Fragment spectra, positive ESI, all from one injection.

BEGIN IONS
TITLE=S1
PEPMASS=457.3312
95.086 35 C7H11+
107.086 24 C8H11+
109.101 32 C8H13+
121.101 25
163.148 29 C12H19+
165.091 100 C10H13O2+
189.163 25 C14H21+
203.180 26 C15H23+
205.122 34 C13H17O2+
411.363 42
END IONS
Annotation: Best ion formula, uncertain: C29H45O4+. Retention 7.8 min.
Ranked candidates for C29H44O4 [M+H]+: CC(C)=CCCC1=C2C(CC3(C)C2CC(O)C2C4(C)CCC(O)C(C)C4CCC23C)OC1=O: 8%; CC(=CCCC(C)=CCCC1(C)CCc2c(C)c(O)c(C)c(C)c2O1)CCC=C(CO)CO: 6%; other: 86%

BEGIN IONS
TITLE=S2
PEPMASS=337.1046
57.070 1 C4H9+
69.070 2 C5H9+
81.070 2 C6H9+
83.085 1 C6H11+
95.086 3 C7H11+
107.085 1 C8H11+
109.101 3 C8H13+
121.101 1
147.117 1 C11H15+
337.104 100 C18H18NaO5+ (precursor)
END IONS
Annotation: Likely formula C18H18O5 ([M+Na]+, ion C18H18NaO5+). A better scan would help confirm this. Retention 8.2 min.

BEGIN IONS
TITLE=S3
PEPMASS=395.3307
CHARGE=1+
57.070 22 C4H9+
69.070 100 C5H9+
81.070 19 C6H9+
83.086 40 C6H11+
159.117 14 C12H15+
213.163 13 C16H21+
251.178 13 C19H23+
311.237 18 C22H31O+ (C6H12 lost)
377.318 18
395.327 46 C28H43O+ (precursor)
END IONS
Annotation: Likely formula C28H42O ([M+H]+, ion C28H43O+). Class: Steroids and steroid derivatives. Retention 8.8 min.
Ranked candidates: CC(C)C(C)C=CC(C)C1CC=C2C3=C(CCC21C)C1(C)CCC(O)CC1=CC3 as [M+H]+: 18%; Cerevisterol, CC(C)C(C)C=CC(C)C1CCC2C3=CC(O)C4(O)CC(O)CCC4(C)C3CCC21C as [M+H-2H2O]+: 14%; other: 68%

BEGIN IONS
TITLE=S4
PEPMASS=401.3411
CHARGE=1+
81.070 17 C6H9+
95.085 25 C7H11+
97.065 100 C6H9O+
109.101 18 C8H13+
135.116 14 C10H15+
159.117 18 C12H15+
177.128 40 C12H17O+
365.321 13 C27H41+ (2 H2O lost)
383.330 52 C27H43O+ (H2O lost)
401.341 78 C27H45O2+ (precursor)
END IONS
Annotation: Tentatively 7-alpha-hydroxy-4-cholesten-3-one, CC(C)CCCC(C)C1CCC2C3C(O)CC4=CC(=O)CCC4(C)C3CCC12C or a related isomer (C27H44O2, [M+H]+). Class: Steroids and steroid derivatives. Retention 8.7 min.
Ranked candidates for C27H44O2 [M+H]+: 7-alpha-hydroxy-4-cholesten-3-one, CC(C)CCCC(C)C1CCC2C3C(O)CC4=CC(=O)CCC4(C)C3CCC12C: 39%; CC(C)CCCC(C)C1CC(O)C2C3CC=C4CC(=O)CCC4(C)C3CCC12C: 8%; CC(C)CCCC(C)C1CCC2C3CC(O)C4=CC(=O)CCC4(C)C3CCC12C: 6%; CC(C)CCCC(C)C1CCC2C3CCC4=CC(=O)CCC4(C)C3C(O)CC12C: 5%; CC(C)CCCC(C)C1CCC2C3CCC4=CC(=O)CC(O)C4(C)C3CCC12C: 4%; other: 38%

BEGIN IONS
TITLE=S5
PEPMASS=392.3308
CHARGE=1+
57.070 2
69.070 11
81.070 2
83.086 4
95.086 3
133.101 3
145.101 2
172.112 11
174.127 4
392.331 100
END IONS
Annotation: Tentative formulas, best first: C28H42N+, score 0.90. If C28H42N+: peaks explained: 174.127 C12H16N+, 172.112 C12H14N+, 145.101 C11H13+, 133.101 C10H13+, 95.086 C7H11+, 83.086 C6H11+, 81.070 C6H9+, 69.070 C5H9+, 57.070 C4H9+. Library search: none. Retention 8.0 min.

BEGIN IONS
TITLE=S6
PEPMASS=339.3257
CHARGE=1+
57.070 100 C4H9+
69.070 79 C5H9+
71.086 81 C5H11+
81.070 71 C6H9+
83.086 76 C6H11+
85.101 56 C6H13+
95.086 72 C7H11+
97.101 68 C7H13+
121.101 51
149.132 51 C11H17+
END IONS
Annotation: Tentatively 8-hydroxydocosanoic acid, CCCCCCCCCCCCCCC(O)CCCCCCC(=O)O or a related isomer (C22H44O3, [M+H-H2O]+). Class: Fatty Acyls. Retention 8.3 min.

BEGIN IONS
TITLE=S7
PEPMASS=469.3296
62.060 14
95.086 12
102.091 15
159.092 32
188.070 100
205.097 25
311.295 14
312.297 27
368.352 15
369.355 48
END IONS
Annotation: Small ions: 159.092 C10H11N2+, 102.091 C5H12NO+, 95.086 C7H11+, 62.060 C2H8NO+. Possible markers: 159.092 (tryptophan immonium). Formula: undetermined. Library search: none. Retention 8.1 min.

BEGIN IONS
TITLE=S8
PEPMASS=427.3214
69.070 68 C5H9+
81.070 28 C6H9+
83.086 29 C6H11+
95.085 34 C7H11+
107.085 20 C8H11+
109.101 28 C8H13+
121.101 20
149.132 21 C11H17+
165.091 100 C10H13O2+
409.349 23
END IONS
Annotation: Best ion formula, uncertain: C28H43O3+. A better scan would help confirm this. Retention 8.4 min.

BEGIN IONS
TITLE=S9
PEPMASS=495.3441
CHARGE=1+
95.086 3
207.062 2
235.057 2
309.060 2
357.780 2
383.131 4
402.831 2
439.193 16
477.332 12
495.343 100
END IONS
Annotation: The ion is C30H48NaO4+. A better scan would help confirm this. Retention 7.8 min.

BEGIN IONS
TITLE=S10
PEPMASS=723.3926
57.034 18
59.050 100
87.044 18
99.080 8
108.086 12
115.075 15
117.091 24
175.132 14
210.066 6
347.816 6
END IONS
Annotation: Small ions: 117.091 C6H13O2+, 115.075 C6H11O2+, 99.080 C6H11O+, 87.044 C4H7O2+, 59.050 C3H7O+, 57.034 C3H5O+. Tentative formulas, best first: C38H59O13+, score 0.13. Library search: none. Retention 8.9 min.

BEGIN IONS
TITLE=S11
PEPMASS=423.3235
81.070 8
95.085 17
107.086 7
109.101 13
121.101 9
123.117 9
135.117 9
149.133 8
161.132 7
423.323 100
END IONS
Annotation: Small ions: 161.132 C12H17+, 149.133 C11H17+, 135.117 C10H15+, 123.117 C9H15+, 109.101 C8H13+, 107.086 C8H11+, 95.085 C7H11+, 81.070 C6H9+. Tentative formulas, best first: C22H48O5P+, score 0.08. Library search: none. Retention 8.8 min.

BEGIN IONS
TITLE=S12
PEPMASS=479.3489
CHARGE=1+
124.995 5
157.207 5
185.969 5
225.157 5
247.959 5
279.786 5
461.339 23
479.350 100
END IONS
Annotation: Best ion formula, uncertain: C30H48NaO3+. Another ion of the same compound would help confirm this. Retention 8.5 min.

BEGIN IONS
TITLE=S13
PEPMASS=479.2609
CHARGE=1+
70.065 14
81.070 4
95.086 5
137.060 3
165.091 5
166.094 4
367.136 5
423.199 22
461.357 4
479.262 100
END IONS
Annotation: Mass differences fit C4H8 to 423.199. Small ions: 137.060 C8H9O2+, 95.086 C7H11+, 81.070 C6H9+, 70.065 C4H8N+. Possible markers: 70.065 (proline immonium). Formula: undetermined. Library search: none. Retention 8.1 min.

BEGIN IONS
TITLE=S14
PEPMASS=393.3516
69.070 100 C5H9+
81.070 37 C6H9+
83.086 30 C6H11+
95.085 39 C7H11+
107.085 19 C8H11+
109.101 46 C8H13+
145.101 20 C11H13+
157.102 38 C12H13+
159.117 25 C12H15+
268.181 93
END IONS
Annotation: Best ion formula, uncertain: C29H45+. Another ion of the same compound would help confirm this. Retention 8.8 min.

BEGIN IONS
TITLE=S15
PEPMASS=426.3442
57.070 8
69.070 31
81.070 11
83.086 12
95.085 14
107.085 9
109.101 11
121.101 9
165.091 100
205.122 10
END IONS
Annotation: Small ions: 165.091 C10H13O2+, 109.101 C8H13+, 107.085 C8H11+, 95.085 C7H11+, 83.086 C6H11+, 81.070 C6H9+, 69.070 C5H9+, 57.070 C4H9+. Formula: undetermined. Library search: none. Retention 8.1 min.

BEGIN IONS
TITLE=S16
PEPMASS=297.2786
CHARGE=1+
57.070 66 C4H9+
69.070 100 C5H9+
81.070 77 C6H9+
83.086 91 C6H11+
95.085 88 C7H11+
97.101 81 C7H13+
121.101 76
135.117 95 C10H15+
247.242 98 C18H31+ (CH6O2 lost)
265.252 67 C18H33O+ (CH4O lost)
END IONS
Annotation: A weak lead: FA 18:1 methyl ester, C19H36O2, [M+H]+. Retention 8.0 min.

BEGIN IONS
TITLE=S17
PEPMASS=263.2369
67.055 33 C5H7+
81.070 57 C6H9+
95.085 54 C7H11+
109.101 42 C8H13+
121.101 27
123.117 22 C9H15+
133.101 24 C10H13+
147.117 20 C11H15+
245.226 55 C18H29+ (H2O lost)
263.237 100 C18H31O+ (precursor)
END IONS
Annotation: The ion is C18H31O+. Class: Fatty Acyls. Retention 8.0 min.

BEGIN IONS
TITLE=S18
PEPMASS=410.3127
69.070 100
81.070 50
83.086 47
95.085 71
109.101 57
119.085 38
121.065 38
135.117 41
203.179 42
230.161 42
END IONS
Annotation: Best ion formula, uncertain: C28H41O2+. What was isolated is the M+1 isotope of that ion. Retention 8.2 min.

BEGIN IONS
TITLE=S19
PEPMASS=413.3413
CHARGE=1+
57.070 6 C4H9+
69.070 10 C5H9+
81.070 6 C6H9+
83.086 6 C6H11+
95.086 6 C7H11+
149.096 81 C10H13O+
151.075 12 C9H11O2+
175.112 51 C12H15O+
189.127 100 C13H17O+
203.143 23 C14H19O+
END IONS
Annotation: The ion is C28H45O2+. A better scan would help confirm this. Retention 7.8 min.

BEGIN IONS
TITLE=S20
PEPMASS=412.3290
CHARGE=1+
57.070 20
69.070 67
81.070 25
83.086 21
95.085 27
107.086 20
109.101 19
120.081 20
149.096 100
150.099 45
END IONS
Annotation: Small ions: 149.096 C10H13O+, 120.081 C8H10N+, 109.101 C8H13+, 107.086 C8H11+, 95.085 C7H11+, 83.086 C6H11+, 81.070 C6H9+, 69.070 C5H9+, 57.070 C4H9+. Possible markers: 120.081 (phenylalanine immonium). Formula: undetermined. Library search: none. Retention 8.3 min.

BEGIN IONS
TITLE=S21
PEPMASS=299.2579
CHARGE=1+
69.070 49 C5H9+
81.070 48 C6H9+
83.086 39 C6H11+
95.085 61 C7H11+
97.101 42 C7H13+
109.101 44 C8H13+
145.101 45 C11H13+
211.148 40
253.194 100
271.228 57
END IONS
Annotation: The ion is C18H35O3+. Retention 7.8 min.
Ranked candidates for C18H34O3 [M+H]+: 10-Oxooctadecanoic acid, CCCCCCCCC(=O)CCCCCCCCC(=O)O: 9%; FA 18:1+1O, CCCCCCCCC1OC1CCCCCCCC(=O)O: 6%; other: 85%

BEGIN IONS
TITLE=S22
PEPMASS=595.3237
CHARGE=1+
57.070 26 C4H9+
71.013 13 C3H3O2+
89.023 49 C3H5O3+
98.984 9 H4O4P+
99.008 82 C4H3O3+
152.995 24 C3H6O5P+
155.071 11 C8H11O3+
162.979 20 C4H4O5P+
180.989 100 C4H6O6P+
237.052 9 C8H14O6P+
END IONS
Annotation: Best ion formula, uncertain: C28H52O11P+. Retention 8.2 min.

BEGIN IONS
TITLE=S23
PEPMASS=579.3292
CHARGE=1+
152.995 20 C3H6O5P+
162.979 20 C4H4O5P+
180.989 97 C4H6O6P+
216.989 11 C7H6O6P+
219.005 17 C7H8O6P+
235.000 57 C7H8O7P+
237.052 15 C8H14O6P+
244.984 22 C8H6O7P+
262.995 100 C8H8O8P+
319.057 17
END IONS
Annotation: Best ion formula, uncertain: C28H52O10P+. Retention 8.1 min.

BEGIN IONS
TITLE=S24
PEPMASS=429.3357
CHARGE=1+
57.070 24 C4H9+
69.070 100 C5H9+
81.070 32 C6H9+
83.086 36 C6H11+
95.086 51 C7H11+
165.055 56 C9H9O3+
165.091 77 C10H13O2+
205.122 24 C13H17O2+
411.320 32
429.335 36 C28H45O3+ (precursor)
END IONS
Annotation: Likely Ergosterol peroxide, CC(C)C(C)C=CC(C)C1CCC2C1(C)CCC1C23C=CC2(CC(O)CCC12C)OO3 (C28H44O3, [M+H]+). Retention 8.0 min.
Ranked candidates for C28H44O3 [M+H]+: Ergosterol peroxide, CC(C)C(C)C=CC(C)C1CCC2C1(C)CCC1C23C=CC2(CC(O)CCC12C)OO3: 79%; 3beta,5alpha-dihydroxyergosta-7,22-dien-6-one, CC(C)C(C)C=CC(C)C1CCC2C3=CC(=O)C4(O)CC(O)CCC4(C)C3CCC21C: 5%; other: 16%

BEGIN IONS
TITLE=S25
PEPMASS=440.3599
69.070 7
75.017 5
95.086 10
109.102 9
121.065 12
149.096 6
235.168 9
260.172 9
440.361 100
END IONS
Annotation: Best ion formula, uncertain: C30H47O2+. What was isolated is the M+1 isotope of that ion. Retention 8.9 min.

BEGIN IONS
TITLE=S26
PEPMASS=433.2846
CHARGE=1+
151.074 10 C9H11O2+
188.107 22 C12H14NO+
203.117 14 C12H15N2O+
216.139 54
231.149 32 C14H19N2O+
258.184 6
375.205 23 C24H27N2O2+ (C4H10 lost)
377.222 20 C24H29N2O2+ (C4H8 lost)
416.254 6
433.283 100 C28H37N2O2+ (precursor)
END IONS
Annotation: The ion is C28H37N2O2+. Class: Quinolines and derivatives. Retention 8.7 min.

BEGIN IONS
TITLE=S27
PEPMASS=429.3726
69.070 16 C5H9+
81.070 13 C6H9+
83.086 13 C6H11+
95.085 20 C7H11+
97.065 71 C6H9O+
109.065 64 C7H9O+
109.101 13 C8H13+
149.096 100 C10H13O+
411.362 25 C29H47O+ (H2O lost)
429.375 35 C29H49O2+ (precursor)
END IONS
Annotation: Likely formula C29H48O2 ([M+H]+, ion C29H49O2+). Class: Steroids and steroid derivatives. A better scan would help confirm this. Retention 8.6 min.

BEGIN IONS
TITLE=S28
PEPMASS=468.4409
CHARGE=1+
62.060 21 C2H8NO+
84.081 6 C5H10N+
85.065 10 C5H9O+
102.091 23 C5H12NO+
123.117 7 C9H15+
188.070 5
311.294 59 C20H39O2+
328.321 11 C20H42NO2+
368.352 88 C23H46NO2+
468.441 100 C29H58NO3+ (precursor)
END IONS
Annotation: Likely CCCCCCCCCCCCCCCCCC(=O)OCCN1C(C)(C)CC(O)CC1(C)C or a close isomer (C29H57NO3, [M+H]+). Class: Fatty Acyls. Retention 8.1 min.
Ranked candidates for C29H57NO3 [M+H]+: CCCCCCCCCCCCCCCCCC(=O)OCCN1C(C)(C)CC(O)CC1(C)C: 71%; other: 29%

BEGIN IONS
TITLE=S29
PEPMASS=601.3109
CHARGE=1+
177.029 14 C4H11NaO4P+
179.068 49 C8H12NaO3+
213.029 14 C7H11NaO4P+
259.034 53 C8H13NaO6P+
315.096 82 C12H21NaO6P+
471.175 10 C20H33NaO9P+
499.243 23 C23H41NaO8P+
527.237 20 C24H41NaO9P+ (C4H10O lost)
545.248 11 C24H43NaO10P+ (C4H8 lost)
601.311 100 C28H51NaO10P+ (precursor)
END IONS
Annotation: Likely formula C28H51O10P ([M+Na]+, ion C28H51NaO10P+). Retention 8.1 min.

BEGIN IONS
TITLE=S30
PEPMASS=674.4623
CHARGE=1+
83.049 12 C5H7O+
107.049 16 C7H7O+ hydroxybenzyl
163.112 31 C11H15O+
219.174 15 C15H23O+ from *Cc1cc(C(C)(C)C)c(O)c(C(C)(C)C)c1
267.123 100 C14H19O5+
323.185 89 C18H27O5+
415.174 24
433.185 18 C23H29O8+
471.236 19
527.300 13
END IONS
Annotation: Likely CC(C)(C)c1cc(CCC(=O)OCC(CO)(CO)COC(=O)CCc2cc(C(C)(C)C)c(O)c(C(C)(C)C)c2)cc(C(C)(C)C)c1O (C39H60O8, [M+NH4]+). Class: Benzene and substituted derivatives. Retention 8.0 min.
Ranked candidates for C39H60O8 [M+NH4]+: CC(C)(C)c1cc(CCC(=O)OCC(CO)(CO)COC(=O)CCc2cc(C(C)(C)C)c(O)c(C(C)(C)C)c2)cc(C(C)(C)C)c1O: 77%; other: 23%

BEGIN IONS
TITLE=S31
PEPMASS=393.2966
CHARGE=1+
69.070 13 C5H9+
81.070 8 C6H9+
95.086 14 C7H11+
321.934 7
393.295 100 C22H42NaO4+ (precursor)
END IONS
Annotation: Best ion formula, uncertain: C22H42NaO4+. Another ion of the same compound would help confirm this. Retention 9.1 min.

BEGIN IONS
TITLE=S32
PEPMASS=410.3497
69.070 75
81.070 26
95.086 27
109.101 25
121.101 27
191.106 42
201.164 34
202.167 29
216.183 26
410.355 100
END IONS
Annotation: The ion is C29H45O+. What was isolated is the M+1 isotope of that ion. Retention 8.4 min.

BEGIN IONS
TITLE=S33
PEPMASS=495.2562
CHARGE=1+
263.056 3
302.061 2
309.062 4
327.070 7
383.132 23 C16H24NaO9+
429.724 2
439.194 40 C20H32NaO9+ (C4H8 lost)
460.023 2
477.334 9
495.256 100 C24H40NaO9+ (precursor)
END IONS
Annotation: Likely formula C24H40O9 ([M+Na]+, ion C24H40NaO9+). Another ion of the same compound would help confirm this. Retention 7.8 min.

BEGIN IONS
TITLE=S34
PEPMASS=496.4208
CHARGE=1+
57.070 28 C4H9+
59.050 15 C3H7O+
71.086 25 C5H11+
85.101 21 C6H13+
89.060 100
103.075 16 C5H11O2+
133.086 48
177.112 12
366.196 13
496.419 11 C26H58NO7+ (precursor)
END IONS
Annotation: Tentatively 3,6,9,12,15,18-Hexaoxadotriacontan-1-ol, CCCCCCCCCCCCCCOCCOCCOCCOCCOCCOCCO or a related isomer (C26H54O7, [M+NH4]+). Class: Organooxygen compounds. Retention 7.9 min.
Ranked candidates for C26H54O7 [M+NH4]+: 3,6,9,12,15,18-Hexaoxadotriacontan-1-ol, CCCCCCCCCCCCCCOCCOCCOCCOCCOCCOCCO: 56%; other: 44%

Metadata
Source given for the study: environmental samples
Acquired on: Q Exactive
Method: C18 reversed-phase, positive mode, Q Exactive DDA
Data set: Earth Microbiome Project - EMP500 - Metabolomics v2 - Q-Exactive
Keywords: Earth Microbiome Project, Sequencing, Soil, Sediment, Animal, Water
